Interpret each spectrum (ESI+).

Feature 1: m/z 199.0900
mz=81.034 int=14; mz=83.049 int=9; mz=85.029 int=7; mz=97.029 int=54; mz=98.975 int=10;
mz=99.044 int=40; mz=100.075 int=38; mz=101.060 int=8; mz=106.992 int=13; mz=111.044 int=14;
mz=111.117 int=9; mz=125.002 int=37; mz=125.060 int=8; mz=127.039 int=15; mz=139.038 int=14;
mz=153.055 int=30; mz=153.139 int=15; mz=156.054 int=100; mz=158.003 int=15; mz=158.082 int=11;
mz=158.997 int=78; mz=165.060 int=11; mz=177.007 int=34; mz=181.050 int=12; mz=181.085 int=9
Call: Small ions: 111.117 C8H15+, 81.034 C5H5O+. Retention time: 217 s.

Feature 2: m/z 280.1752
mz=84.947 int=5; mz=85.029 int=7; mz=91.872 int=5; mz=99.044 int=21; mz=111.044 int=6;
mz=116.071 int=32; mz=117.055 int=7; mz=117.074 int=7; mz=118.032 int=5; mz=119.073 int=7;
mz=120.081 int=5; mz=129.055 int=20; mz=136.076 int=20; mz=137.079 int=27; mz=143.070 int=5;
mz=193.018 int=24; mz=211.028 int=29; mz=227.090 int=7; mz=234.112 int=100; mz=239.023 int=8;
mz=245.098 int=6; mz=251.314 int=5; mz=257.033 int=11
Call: Small ions: 117.055 C5H9O3+, 116.071 C5H10NO2+. Retention time: 219 s.

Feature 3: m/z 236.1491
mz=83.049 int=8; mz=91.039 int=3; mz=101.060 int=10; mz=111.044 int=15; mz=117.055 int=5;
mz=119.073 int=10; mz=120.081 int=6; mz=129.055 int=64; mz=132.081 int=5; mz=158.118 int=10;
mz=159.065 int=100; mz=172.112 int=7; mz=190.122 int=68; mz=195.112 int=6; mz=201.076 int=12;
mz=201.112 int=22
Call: Likely formula C10H18O5 ([M+NH4]+, ion C10H22NO5+). (p = 0.74). Retention time: 223 s.
Candidates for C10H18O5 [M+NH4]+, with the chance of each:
AA-BD linear, O=C(O)CCCCC(=O)OCCCCO, p=6%
6-(2-hydroxybutoxy)-6-oxohexanoic acid, CCC(O)COC(=O)CCCCC(=O)O, p=5%
not listed, p=89%
Peak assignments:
201.112 C10H17O4+ loss of H2O + NH3
159.065 C7H11O4+ loss of C3H11NO
158.118 C8H16NO2+ loss of C2H6O3
129.055 C6H9O3+
117.055 C5H9O3+
111.044 C6H7O2+
101.060 C5H9O2+
83.049 C5H7O+

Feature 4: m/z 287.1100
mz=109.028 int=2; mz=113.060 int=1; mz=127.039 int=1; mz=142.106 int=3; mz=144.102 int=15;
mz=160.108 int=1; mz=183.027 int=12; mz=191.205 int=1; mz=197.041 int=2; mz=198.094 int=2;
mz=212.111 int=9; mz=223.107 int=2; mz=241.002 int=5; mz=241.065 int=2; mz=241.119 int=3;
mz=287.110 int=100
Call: Small ions: 160.108 C6H14N3O2+, 144.102 C7H14NO2+, 113.060 C6H9O2+. Retention time: 228 s.

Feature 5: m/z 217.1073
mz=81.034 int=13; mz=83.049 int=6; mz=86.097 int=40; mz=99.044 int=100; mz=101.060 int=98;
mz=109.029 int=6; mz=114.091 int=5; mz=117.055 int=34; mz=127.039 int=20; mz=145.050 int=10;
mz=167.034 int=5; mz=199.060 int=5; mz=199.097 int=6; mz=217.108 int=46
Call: Small ions: 127.039 C6H7O3+, 117.055 C5H9O3+, 101.060 C5H9O2+, 99.044 C5H7O2+, 86.097 C5H12N+, 83.049 C5H7O+, 81.034 C5H5O+. Commonly read as 86.097 (leucine or isoleucine immonium), though other structures fit. Retention time: 230 s.

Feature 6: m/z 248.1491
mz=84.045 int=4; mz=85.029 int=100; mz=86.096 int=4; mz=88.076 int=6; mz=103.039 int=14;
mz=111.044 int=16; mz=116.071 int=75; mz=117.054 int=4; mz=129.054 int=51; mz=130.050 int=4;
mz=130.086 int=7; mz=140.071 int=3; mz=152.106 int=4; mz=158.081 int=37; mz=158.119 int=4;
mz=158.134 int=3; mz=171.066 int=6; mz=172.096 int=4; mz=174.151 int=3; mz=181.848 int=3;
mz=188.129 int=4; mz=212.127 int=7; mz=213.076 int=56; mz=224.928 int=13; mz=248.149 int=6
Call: Likely formula C11H21NO5 ([M+H]+, ion C11H22NO5+). (p = 0.84). Retention time: 233 s.
Peak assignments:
248.149 C11H22NO5+ precursor
212.127 C11H18NO3+ loss of 2 H2O
188.129 C9H18NO3+ loss of C2H4O2
172.096 C8H14NO3+ loss of C3H8O2
171.066 C8H11O4+ loss of C3H11NO
158.081 C7H12NO3+ loss of C4H10O2
152.106 C9H14NO+ loss of C2H8O4
130.086 C6H12NO2+
129.054 C6H9O3+
117.054 C5H9O3+
116.071 C5H10NO2+
111.044 C6H7O2+
103.039 C4H7O3+
88.076 C4H10NO+
85.029 C4H5O2+

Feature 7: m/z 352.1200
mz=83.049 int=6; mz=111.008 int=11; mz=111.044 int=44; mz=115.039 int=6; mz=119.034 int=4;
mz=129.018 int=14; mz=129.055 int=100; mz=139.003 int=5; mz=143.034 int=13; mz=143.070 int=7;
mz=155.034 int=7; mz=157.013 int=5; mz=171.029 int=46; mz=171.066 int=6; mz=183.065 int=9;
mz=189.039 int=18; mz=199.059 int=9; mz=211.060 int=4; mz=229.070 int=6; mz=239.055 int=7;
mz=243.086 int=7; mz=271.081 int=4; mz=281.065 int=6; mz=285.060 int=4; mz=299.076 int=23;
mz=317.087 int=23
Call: Small ions: 143.070 C7H11O3+, 115.039 C5H7O3+, 111.044 C6H7O2+, 111.008 C5H3O3+, 83.049 C5H7O+. Formula candidates: C11H23NNaO10+, score 0.09. Retention time: 237 s.

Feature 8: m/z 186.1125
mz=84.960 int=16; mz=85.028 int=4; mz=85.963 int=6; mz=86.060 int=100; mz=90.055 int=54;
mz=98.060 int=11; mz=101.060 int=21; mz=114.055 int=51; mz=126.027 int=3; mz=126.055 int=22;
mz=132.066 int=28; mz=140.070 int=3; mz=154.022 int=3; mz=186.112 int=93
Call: Likely formula C9H15NO3 ([M+H]+, ion C9H16NO3+). (p = 0.73). Retention time: 238 s.
Peak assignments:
186.112 C9H16NO3+ precursor
132.066 C5H10NO3+ loss of C4H6
126.055 C6H8NO2+ loss of C3H8O
114.055 C5H8NO2+ loss of C4H8O
101.060 C5H9O2+ loss of C4H7NO
98.060 C5H8NO+ loss of C4H8O2
90.055 C3H8NO2+ loss of C6H8O
86.060 C4H8NO+

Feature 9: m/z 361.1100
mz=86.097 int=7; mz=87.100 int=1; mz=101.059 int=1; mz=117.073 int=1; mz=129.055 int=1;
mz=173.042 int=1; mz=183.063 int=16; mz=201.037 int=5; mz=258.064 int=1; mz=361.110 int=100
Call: Small ions: 129.055 C6H9O3+, 86.097 C5H12N+. Commonly read as 86.097 (leucine or isoleucine immonium), though other structures fit. Formula candidates: C11H25N2O7S2+, score 0.37. Retention time: 239 s.

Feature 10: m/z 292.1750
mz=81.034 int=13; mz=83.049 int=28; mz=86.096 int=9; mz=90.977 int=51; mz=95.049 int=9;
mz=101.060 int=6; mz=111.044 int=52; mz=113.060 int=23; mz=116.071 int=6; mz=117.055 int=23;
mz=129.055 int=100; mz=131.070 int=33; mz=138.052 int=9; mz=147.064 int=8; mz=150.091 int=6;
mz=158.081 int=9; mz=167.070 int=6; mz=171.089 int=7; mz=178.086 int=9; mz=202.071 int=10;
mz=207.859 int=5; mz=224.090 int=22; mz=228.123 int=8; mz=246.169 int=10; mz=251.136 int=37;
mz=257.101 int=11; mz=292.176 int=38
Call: Likely formula C12H23N5O2 ([M+Na]+, ion C12H23N5NaO2+). Another ion of the same compound would help confirm this. (p = 0.76). Retention time: 240 s.
Peak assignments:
292.176 C12H23N5NaO2+ precursor
246.169 C11H21N5Na+ loss of CH2O2
178.086 C10H12NO2+
171.089 C9H12N2Na+
150.091 C9H12NO+
147.064 C5H8N4Na+
138.052 C5H9NNaO2+
129.055 C7H8NNa+•
116.071 C5H10NO2+
113.060 C6H9O2+
111.044 C6H7O2+
101.060 C5H9O2+
95.049 C6H7O+
86.096 C5H12N+
83.049 C5H7O+
81.034 C5H5O+

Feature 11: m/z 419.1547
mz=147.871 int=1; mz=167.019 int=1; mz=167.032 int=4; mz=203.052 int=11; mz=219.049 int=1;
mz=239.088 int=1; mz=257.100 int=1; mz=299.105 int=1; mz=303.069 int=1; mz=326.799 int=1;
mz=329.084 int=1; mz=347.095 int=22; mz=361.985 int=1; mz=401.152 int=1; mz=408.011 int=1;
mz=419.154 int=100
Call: Formula candidates: C16H28NaO11+, score 0.09. Retention time: 241 s.

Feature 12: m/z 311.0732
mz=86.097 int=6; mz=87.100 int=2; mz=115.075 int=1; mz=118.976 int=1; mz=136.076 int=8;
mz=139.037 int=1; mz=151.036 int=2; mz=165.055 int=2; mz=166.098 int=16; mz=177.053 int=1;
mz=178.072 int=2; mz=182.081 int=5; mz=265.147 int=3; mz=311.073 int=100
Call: Small ions: 115.075 C6H11O2+, 86.097 C5H12N+. Commonly read as 86.097 (leucine or isoleucine immonium), though other structures fit. Retention time: 241 s.

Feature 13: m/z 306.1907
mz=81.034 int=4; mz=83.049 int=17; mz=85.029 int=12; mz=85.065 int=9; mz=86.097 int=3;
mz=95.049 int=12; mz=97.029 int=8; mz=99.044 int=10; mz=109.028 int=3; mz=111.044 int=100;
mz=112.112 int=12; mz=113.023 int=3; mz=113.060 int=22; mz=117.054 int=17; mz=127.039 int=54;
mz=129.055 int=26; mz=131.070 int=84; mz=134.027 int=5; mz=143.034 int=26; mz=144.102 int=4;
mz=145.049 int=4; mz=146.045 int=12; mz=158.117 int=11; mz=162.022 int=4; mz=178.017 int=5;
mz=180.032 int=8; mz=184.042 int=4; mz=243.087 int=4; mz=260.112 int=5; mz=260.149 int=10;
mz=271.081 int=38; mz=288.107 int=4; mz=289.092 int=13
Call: Mass differences fit C2H6O to 260.149. Small ions: 131.070 C6H11O3+, 129.055 C6H9O3+, 117.054 C5H9O3+, 112.112 C7H14N+, 97.029 C5H5O2+, 95.049 C6H7O+, 85.065 C5H9O+, 85.029 C4H5O2+, 83.049 C5H7O+. Retention time: 243 s.

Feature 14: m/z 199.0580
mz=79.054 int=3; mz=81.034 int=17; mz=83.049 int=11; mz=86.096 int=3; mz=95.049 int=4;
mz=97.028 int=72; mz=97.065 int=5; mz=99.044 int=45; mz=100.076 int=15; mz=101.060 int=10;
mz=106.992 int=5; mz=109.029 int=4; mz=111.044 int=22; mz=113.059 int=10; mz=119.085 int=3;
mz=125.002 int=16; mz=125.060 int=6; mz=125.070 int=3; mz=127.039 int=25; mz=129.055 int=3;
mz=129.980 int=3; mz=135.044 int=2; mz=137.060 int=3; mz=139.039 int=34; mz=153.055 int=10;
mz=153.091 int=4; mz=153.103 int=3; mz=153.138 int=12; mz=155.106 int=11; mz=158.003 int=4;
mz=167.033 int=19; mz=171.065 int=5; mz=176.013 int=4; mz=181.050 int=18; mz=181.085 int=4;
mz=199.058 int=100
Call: Likely formula C7H12O5 ([M+Na]+, ion C7H12NaO5+). (p = 0.79). Retention time: 244 s.
Peak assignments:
199.058 C7H12NaO5+ precursor
139.039 C7H7O3+ loss of H5NaO2
127.039 C6H7O3+ loss of CH5NaO2
125.060 C7H9O2+ loss of H3NaO3
113.059 C6H9O2+ loss of CH3NaO3
111.044 C6H7O2+ loss of CH5NaO3
109.029 C6H5O2+ loss of CH7NaO3
101.060 C5H9O2+ loss of C2H3NaO3
99.044 C5H7O2+
97.065 C6H9O+
97.028 C5H5O2+
95.049 C6H7O+
83.049 C5H7O+
81.034 C5H5O+

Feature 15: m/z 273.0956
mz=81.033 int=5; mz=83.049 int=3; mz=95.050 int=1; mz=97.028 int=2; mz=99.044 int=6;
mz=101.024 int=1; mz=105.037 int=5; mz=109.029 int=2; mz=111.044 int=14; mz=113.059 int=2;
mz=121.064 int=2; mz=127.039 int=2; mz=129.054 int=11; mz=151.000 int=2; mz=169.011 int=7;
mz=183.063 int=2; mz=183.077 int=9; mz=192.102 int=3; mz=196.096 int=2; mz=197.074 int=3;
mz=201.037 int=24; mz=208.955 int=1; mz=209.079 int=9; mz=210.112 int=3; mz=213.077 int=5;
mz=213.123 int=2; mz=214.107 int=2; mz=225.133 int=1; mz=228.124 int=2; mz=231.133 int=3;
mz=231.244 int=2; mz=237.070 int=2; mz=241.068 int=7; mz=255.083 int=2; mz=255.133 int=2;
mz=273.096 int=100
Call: Ion formula probably C12H17O7+. Retention time: 244 s.

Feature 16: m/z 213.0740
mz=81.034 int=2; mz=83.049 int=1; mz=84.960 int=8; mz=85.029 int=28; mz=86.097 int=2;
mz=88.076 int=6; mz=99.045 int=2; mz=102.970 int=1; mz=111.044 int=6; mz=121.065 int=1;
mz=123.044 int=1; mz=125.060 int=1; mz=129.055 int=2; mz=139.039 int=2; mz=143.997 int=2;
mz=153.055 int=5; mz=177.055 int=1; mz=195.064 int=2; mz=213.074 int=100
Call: Likely formula C8H14O5 ([M+Na]+, ion C8H14NaO5+). Another ion of the same compound would help confirm this. (p = 0.84). Retention time: 246 s.
Peak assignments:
213.074 C8H14NaO5+ precursor
153.055 C8H9O3+ loss of H5NaO2
139.039 C7H7O3+ loss of CH7NaO2
129.055 C6H9O3+ loss of C2H5NaO2
125.060 C7H9O2+ loss of CH5NaO3
121.065 C8H9O+ loss of H5NaO4
111.044 C6H7O2+
99.045 C5H7O2+
85.029 C4H5O2+
81.034 C5H5O+

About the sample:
Source: Serratia plymuthica
Mass spectrometer: Q-Exactive
Preparation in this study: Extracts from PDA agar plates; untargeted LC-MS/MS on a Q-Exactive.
Treatment: monoculture
Medium: PDA agar
Title: Fusarium - Serratia Interaction
